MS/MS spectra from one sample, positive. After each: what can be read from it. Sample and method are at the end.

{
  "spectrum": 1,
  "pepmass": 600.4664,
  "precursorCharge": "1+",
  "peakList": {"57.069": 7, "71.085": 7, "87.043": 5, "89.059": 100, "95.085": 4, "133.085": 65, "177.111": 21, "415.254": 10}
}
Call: Likely Polidocanol, CCCCCCCCCCCCOCCOCCOCCOCCOCCOCCOCCOCCOCCO or a close isomer (C30H62O10, [M+NH4]+). Likely class: Organooxygen compounds. Estimated probability 0.84. Retention time: 13.1 min.
Fragment ions: 177.111 = C8H17O4+; 133.085 = C6H13O3+; 95.085 = C7H11+; 89.059 = C4H9O2+; 87.043 = C4H7O2+; 71.085 = C5H11+; 57.069 = C4H9+
Structure candidates for C30H62O10 [M+NH4]+, most likely first: 0.84 Polidocanol, CCCCCCCCCCCCOCCOCCOCCOCCOCCOCCOCCOCCOCCO; 0.16 other

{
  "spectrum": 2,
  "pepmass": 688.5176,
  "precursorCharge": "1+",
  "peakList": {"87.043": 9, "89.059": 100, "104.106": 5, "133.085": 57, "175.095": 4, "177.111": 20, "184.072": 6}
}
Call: C34H74NO12+; most likely C34H70O12 as [M+NH4]+. No structure assigned. Estimated probability 0.87. Retention time: 13.1 min.
Fragment ions: 177.111 = C8H17O4+; 175.095 = C8H15O4+; 133.085 = C6H13O3+; 89.059 = C4H9O2+; 87.043 = C4H7O2+
Structure candidates for C34H70O12 [M+NH4]+, most likely first: 0.36 CCCCCCCCCCCCOCCOCCOCCOCCOCCOCCOCCOCCOCCOCCOCCO; 0.04 CCCCCCCCCCC(C)OCCOCCOCCOCCOCCOCCOCCOCCOCCOCCOCCO (in silico); 0.60 other

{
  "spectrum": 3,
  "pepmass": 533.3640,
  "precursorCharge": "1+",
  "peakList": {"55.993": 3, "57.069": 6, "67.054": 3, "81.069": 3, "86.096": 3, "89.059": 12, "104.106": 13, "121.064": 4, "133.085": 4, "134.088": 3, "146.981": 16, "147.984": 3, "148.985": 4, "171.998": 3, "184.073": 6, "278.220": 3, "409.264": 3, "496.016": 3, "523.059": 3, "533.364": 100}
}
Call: Fragments with one fitting formula: 133.085 C6H13O3+, 121.064 C8H9O+, 104.106 C5H14NO+, 89.059 C4H9O2+, 86.096 C5H12N+, 81.069 C6H9+, 67.054 C5H7+, 57.069 C4H9+. Retention time: 13.0 min.

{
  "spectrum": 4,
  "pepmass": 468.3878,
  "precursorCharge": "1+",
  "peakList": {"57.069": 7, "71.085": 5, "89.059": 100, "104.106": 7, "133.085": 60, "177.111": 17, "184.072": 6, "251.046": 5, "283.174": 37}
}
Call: C24H54NO7+; most likely C24H50O7 as [M+NH4]+. No structure assigned. Estimated probability 0.83. Retention time: 13.1 min.
Fragment ions: 283.174 = C12H27O7+; 71.085 = C5H11+; 57.069 = C4H9+
Structure candidates for C24H50O7 [M+NH4]+, most likely first: 0.38 Hexaethylene glycol monododecyl ether, CCCCCCCCCCCCOCCOCCOCCOCCOCCOCCO; 0.05 CCCCCCCCCCC(C)OCCOCCOCCOCCOCCOCCO (in silico); 0.57 other

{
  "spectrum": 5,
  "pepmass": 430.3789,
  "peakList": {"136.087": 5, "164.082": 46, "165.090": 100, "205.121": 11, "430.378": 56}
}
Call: Fragments with one fitting formula: 165.090 C10H13O2+. Ranked ion formulas (unconfirmed): C25H53NO2P+, score 0.15. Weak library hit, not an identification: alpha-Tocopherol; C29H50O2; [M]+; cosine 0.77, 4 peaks. Retention time: 13.0 min.

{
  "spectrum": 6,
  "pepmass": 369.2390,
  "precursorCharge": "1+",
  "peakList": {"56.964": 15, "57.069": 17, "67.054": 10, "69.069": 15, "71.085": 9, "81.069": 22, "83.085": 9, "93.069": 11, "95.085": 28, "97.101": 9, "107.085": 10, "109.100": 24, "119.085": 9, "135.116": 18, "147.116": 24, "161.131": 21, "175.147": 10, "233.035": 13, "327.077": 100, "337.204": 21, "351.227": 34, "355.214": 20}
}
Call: Tentative composition C22H34NaO3+. Estimated probability 0.87. Retention time: 12.9 min.
Fragment ions: 351.227 = C22H32NaO2+ loss of H2O; 175.147 = C13H19+; 161.131 = C12H17+; 147.116 = C11H15+; 135.116 = C10H15+; 119.085 = C9H11+; 109.100 = C8H13+; 107.085 = C8H11+; 97.101 = C7H13+; 95.085 = C7H11+; 93.069 = C7H9+; 83.085 = C6H11+; 81.069 = C6H9+; 71.085 = C5H11+; 69.069 = C5H9+; 67.054 = C5H7+; 57.069 = C4H9+

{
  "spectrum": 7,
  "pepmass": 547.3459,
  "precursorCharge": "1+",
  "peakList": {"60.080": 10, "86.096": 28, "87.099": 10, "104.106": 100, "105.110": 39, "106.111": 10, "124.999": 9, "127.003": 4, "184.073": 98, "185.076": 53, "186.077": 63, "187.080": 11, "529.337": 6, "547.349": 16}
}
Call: Tentative composition C25H53N2NaO7P+. This ion alone may not settle the call. Estimated probability 0.82. Retention time: 13.0 min.
Fragment ions: 547.349 = C25H53N2NaO7P+ (precursor); 104.106 = C5H14NO+; 86.096 = C5H12N+; 60.080 = C3H10N+

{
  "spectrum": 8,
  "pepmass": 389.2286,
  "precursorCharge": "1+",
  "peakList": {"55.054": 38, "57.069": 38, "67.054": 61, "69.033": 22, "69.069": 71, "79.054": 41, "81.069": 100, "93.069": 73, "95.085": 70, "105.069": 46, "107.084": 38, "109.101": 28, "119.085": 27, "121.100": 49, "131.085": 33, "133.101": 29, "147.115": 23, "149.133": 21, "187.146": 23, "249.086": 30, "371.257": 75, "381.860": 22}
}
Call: C21H34NaO5+; most likely C21H34O5 as [M+Na]+. No structure assigned. Estimated probability 0.90. Retention time: 13.2 min.
Fragment ions: 187.146 = C14H19+; 147.115 = C11H15+; 133.101 = C10H13+; 131.085 = C10H11+; 121.100 = C9H13+; 119.085 = C9H11+; 109.101 = C8H13+; 107.084 = C8H11+; 105.069 = C8H9+; 95.085 = C7H11+; 93.069 = C7H9+; 81.069 = C6H9+; 79.054 = C6H7+; 69.069 = C5H9+; 69.033 = C4H5O+; 67.054 = C5H7+; 57.069 = C4H9+; 55.054 = C4H7+

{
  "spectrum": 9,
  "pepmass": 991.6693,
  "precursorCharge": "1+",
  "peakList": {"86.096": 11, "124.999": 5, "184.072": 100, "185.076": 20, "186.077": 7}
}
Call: Tentative composition C48H101N2O14P2+. Estimated probability 0.73. Retention time: 13.1 min.
Fragment ions: 184.072 = C5H15NO4P+; 124.999 = C2H6O4P+; 86.096 = C5H12N+

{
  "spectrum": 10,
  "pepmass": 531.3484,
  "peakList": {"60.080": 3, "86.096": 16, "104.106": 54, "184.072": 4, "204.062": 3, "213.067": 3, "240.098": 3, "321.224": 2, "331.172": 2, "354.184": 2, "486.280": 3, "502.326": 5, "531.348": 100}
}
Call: Tentative composition C24H47N6O7+. The call may need more than this one scan. Estimated probability 0.65. Retention time: 13.1 min.
Fragment ions: 531.348 = C24H47N6O7+ (precursor); 321.224 = C16H33O6+; 104.106 = C5H14NO+; 86.096 = C5H12N+; 60.080 = C3H10N+

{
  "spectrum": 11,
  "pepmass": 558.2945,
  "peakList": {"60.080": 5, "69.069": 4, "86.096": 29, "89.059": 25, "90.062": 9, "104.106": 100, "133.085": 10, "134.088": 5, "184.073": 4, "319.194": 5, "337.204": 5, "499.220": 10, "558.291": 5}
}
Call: A weak lead: LPC 18:2, C26H50NO7P, [M+K]+. Estimated probability 0.55. Retention time: 13.1 min.
Fragment ions: 558.291 = C26H50KNO7P+ (precursor); 499.220 = C23H41KO7P+ loss of C3H9N; 104.106 = C5H14NO+; 86.096 = C5H12N+; 69.069 = C5H9+; 60.080 = C3H10N+

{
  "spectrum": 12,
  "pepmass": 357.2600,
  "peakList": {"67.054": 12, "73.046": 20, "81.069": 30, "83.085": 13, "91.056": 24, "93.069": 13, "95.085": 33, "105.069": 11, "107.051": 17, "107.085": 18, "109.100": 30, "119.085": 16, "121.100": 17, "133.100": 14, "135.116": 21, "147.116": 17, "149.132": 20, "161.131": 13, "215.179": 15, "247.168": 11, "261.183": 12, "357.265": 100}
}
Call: Fragments with one fitting formula: 161.131 C12H17+, 149.132 C11H17+, 147.116 C11H15+, 135.116 C10H15+, 133.100 C10H13+, 121.100 C9H13+, 119.085 C9H11+, 109.100 C8H13+, 107.085 C8H11+, 105.069 C8H9+, 95.085 C7H11+, 93.069 C7H9+, 83.085 C6H11+, 81.069 C6H9+, 67.054 C5H7+. Ranked ion formulas (unconfirmed): C24H37S+, score 0.34. Retention time: 13.0 min.

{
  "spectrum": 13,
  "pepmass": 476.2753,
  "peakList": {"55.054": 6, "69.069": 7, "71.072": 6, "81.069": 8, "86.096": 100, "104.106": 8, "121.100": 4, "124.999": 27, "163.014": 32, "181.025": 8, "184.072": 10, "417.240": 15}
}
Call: A weak lead: LPE 18:3, C23H42NO7P, [M+H]+. Estimated probability 0.51. Retention time: 13.0 min.
Fragment ions: 184.072 = C5H15NO4P+; 181.025 = C5H10O5P+; 163.014 = C5H8O4P+; 124.999 = C2H6O4P+; 121.100 = C9H13+; 104.106 = C5H14NO+; 86.096 = C5H12N+; 81.069 = C6H9+; 69.069 = C5H9+; 55.054 = C4H7+

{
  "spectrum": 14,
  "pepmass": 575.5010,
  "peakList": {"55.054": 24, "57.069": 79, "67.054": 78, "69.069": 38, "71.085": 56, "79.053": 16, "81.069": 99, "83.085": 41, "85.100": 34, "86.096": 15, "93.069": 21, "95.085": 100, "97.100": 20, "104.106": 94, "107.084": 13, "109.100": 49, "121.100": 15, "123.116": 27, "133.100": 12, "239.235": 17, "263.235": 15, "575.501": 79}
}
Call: Fragments with one fitting formula: 133.100 C10H13+, 123.116 C9H15+, 121.100 C9H13+, 109.100 C8H13+, 107.084 C8H11+, 104.106 C5H14NO+, 97.100 C7H13+, 95.085 C7H11+, 93.069 C7H9+, 86.096 C5H12N+, 85.100 C6H13+, 83.085 C6H11+, 81.069 C6H9+, 79.053 C6H7+, 71.085 C5H11+, 69.069 C5H9+, 67.054 C5H7+, 57.069 C4H9+, 55.054 C4H7+. Retention time: 13.0 min.

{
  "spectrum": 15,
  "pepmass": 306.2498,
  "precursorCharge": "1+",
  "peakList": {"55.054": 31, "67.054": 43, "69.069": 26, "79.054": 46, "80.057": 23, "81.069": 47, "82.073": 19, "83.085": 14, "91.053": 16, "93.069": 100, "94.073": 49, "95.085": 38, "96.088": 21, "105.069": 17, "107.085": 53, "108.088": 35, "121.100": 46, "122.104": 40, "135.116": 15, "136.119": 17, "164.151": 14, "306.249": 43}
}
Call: Fragments with one fitting formula: 105.069 C8H9+, 95.085 C7H11+, 93.069 C7H9+, 91.053 C7H7+, 83.085 C6H11+, 81.069 C6H9+, 79.054 C6H7+, 69.069 C5H9+, 67.054 C5H7+, 55.054 C4H7+. Retention time: 12.9 min.

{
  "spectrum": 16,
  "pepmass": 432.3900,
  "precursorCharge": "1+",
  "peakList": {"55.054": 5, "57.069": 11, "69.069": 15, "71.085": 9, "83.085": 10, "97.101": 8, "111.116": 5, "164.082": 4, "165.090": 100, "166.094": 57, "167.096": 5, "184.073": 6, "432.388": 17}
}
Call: Tentatively alpha-Tocopherol, Cc1c(C)c2c(c(C)c1O)CCC(C)(CCCC(C)CCCC(C)CCCC(C)C)O2 or a related isomer (C29H50O2, [M+H]+). Likely class: Prenol lipids. What was isolated is the M+1 isotope of that ion. Estimated probability 0.59. Retention time: 13.1 min.

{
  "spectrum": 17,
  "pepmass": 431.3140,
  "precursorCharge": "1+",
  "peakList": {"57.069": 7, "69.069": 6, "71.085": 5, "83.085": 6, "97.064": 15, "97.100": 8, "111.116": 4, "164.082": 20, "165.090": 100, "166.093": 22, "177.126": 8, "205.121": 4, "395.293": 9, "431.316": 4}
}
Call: The ion is C27H43O4+. This scan alone may not settle the call. Estimated probability 0.97. Retention time: 13.0 min.
Fragment ions: 431.316 = C27H43O4+ (precursor); 205.121 = C13H17O2+; 177.126 = C12H17O+; 165.090 = C10H13O2+; 164.082 = C10H12O2+•; 111.116 = C8H15+; 97.100 = C7H13+; 97.064 = C6H9O+; 83.085 = C6H11+; 71.085 = C5H11+; 69.069 = C5H9+; 57.069 = C4H9+

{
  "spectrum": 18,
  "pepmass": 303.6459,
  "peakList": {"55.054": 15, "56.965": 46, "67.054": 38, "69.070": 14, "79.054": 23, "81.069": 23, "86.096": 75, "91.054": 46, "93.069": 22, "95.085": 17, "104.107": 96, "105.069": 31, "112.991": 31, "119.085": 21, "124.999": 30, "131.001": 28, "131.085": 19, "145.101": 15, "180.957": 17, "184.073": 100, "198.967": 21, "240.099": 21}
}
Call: Fragments with one fitting formula: 95.085 C7H11+, 93.069 C7H9+, 91.054 C7H7+, 86.096 C5H12N+, 81.069 C6H9+, 79.054 C6H7+, 69.070 C5H9+, 67.054 C5H7+, 55.054 C4H7+. Retention time: 13.0 min.

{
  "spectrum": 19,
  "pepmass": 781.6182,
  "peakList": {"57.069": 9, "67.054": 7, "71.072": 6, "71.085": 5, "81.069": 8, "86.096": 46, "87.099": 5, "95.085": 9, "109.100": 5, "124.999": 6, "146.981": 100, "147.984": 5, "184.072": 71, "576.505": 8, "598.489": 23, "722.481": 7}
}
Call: The ion is C45H86N2O6P+. Retention time: 13.0 min.

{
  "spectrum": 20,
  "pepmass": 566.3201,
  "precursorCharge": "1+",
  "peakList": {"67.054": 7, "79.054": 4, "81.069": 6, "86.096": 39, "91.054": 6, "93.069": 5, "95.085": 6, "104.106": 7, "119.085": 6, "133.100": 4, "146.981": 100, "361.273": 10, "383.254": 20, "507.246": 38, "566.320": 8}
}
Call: C28H50NNaO7P+; most likely C28H50NO7P as [M+Na]+. No structure assigned. Estimated probability 0.98. Retention time: 13.0 min.
Fragment ions: 566.320 = C28H50NNaO7P+ (precursor); 383.254 = C25H35O3+; 146.981 = C2H5NaO4P+; 133.100 = C10H13+; 119.085 = C9H11+; 104.106 = C5H14NO+; 95.085 = C7H11+; 93.069 = C7H9+; 91.054 = C7H7+; 86.096 = C5H12N+; 81.069 = C6H9+; 79.054 = C6H7+; 67.054 = C5H7+

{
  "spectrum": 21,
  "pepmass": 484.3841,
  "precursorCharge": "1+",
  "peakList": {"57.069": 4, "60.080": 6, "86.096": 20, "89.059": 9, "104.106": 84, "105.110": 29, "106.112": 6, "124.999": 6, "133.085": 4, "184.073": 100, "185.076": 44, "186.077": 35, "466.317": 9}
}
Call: Fragments with one fitting formula: 104.106 C5H14NO+, 89.059 C4H9O2+, 86.096 C5H12N+, 60.080 C3H10N+. Retention time: 13.0 min.

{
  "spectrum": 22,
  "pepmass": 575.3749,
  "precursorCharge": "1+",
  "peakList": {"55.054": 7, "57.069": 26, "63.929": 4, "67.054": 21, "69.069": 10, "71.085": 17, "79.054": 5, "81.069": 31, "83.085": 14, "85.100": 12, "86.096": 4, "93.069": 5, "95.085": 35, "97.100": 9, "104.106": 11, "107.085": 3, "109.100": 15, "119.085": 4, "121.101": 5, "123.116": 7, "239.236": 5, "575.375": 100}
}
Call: Fragments with one fitting formula: 123.116 C9H15+, 121.101 C9H13+, 119.085 C9H11+, 109.100 C8H13+, 107.085 C8H11+, 104.106 C5H14NO+, 97.100 C7H13+, 95.085 C7H11+, 93.069 C7H9+, 86.096 C5H12N+, 85.100 C6H13+, 83.085 C6H11+, 81.069 C6H9+, 79.054 C6H7+, 71.085 C5H11+, 69.069 C5H9+, 67.054 C5H7+, 57.069 C4H9+, 55.054 C4H7+. Retention time: 13.1 min.

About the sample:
Organism or sample type: Homo sapiens
Acquired on: Orbitrap Fusion Lumos
Material: plasma (NIST RM 8231 suite)
Extract: cold ethanol protein precipitation
Method: C18 HSS T3, positive mode
Group: suite 3 material B
Dataset: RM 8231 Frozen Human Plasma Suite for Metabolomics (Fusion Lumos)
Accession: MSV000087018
